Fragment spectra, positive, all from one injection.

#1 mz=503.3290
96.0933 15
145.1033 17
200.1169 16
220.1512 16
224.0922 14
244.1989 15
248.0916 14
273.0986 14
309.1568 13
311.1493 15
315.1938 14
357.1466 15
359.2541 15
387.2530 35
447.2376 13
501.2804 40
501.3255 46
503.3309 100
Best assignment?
Tentative composition C28H48NaO6+. A better scan would help confirm this. RT = 350 s

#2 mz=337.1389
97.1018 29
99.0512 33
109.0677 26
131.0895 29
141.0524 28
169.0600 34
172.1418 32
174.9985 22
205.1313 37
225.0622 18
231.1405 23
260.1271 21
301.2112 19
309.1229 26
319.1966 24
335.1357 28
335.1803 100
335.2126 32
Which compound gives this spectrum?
Tentative composition C19H22NaO4+. This ion alone may not settle the call. RT = 223 s

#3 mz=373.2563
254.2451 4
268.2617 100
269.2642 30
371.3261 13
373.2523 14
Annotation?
Tentative composition C18H38NaO6+. This ion alone may not settle the call. RT = 313 s

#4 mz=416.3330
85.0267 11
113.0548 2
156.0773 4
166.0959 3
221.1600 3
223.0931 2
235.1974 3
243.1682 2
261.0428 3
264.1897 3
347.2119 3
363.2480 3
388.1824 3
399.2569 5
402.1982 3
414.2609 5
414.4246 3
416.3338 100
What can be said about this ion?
Tentative composition C23H46NO5+. A better scan would help confirm this. RT = 337 s

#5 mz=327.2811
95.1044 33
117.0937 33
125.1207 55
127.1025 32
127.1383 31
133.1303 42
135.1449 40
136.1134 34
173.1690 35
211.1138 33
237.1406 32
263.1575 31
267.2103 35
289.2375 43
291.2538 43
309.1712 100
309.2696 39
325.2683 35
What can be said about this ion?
Losses from the precursor: H2O to 309.2696. No confident formula. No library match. RT = 205 s

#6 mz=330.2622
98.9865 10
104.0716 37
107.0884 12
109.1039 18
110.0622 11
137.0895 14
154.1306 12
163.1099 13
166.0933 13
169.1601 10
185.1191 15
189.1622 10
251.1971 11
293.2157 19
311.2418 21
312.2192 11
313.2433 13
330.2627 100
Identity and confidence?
Tentative composition C18H36NO4+. Much of the strong signal is not assigned to this ion. RT = 302 s

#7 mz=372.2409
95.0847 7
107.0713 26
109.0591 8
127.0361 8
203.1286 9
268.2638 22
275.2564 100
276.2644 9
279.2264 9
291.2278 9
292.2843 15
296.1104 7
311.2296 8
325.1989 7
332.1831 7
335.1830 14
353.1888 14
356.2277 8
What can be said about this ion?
Tentative composition C16H38NO6S+. This ion alone may not settle the call. RT = 359 s.
Fragment ions: 275.2564 C16H35O3+ (H3NO3S lost); 203.1286 C10H19O4+; 107.0713 C4H11O3+; 95.0847 C7H11+

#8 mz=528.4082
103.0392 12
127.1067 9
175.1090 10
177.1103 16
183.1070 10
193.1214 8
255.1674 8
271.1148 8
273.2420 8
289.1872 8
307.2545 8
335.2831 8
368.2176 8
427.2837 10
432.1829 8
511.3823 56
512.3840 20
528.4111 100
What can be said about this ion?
Tentative composition C26H58NO9+. This ion alone may not settle the call. RT = 360 s

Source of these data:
Sample origin: Homo sapiens
MS platform: maXis
Preparation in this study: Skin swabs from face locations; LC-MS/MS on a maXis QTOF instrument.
Sample: time: end of washout, week 4; treatment: no cleanser (washout, water only); material: facial skin swab
Data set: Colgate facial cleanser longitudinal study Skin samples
Keywords: Facial cleanser, skin, temporal
Accession: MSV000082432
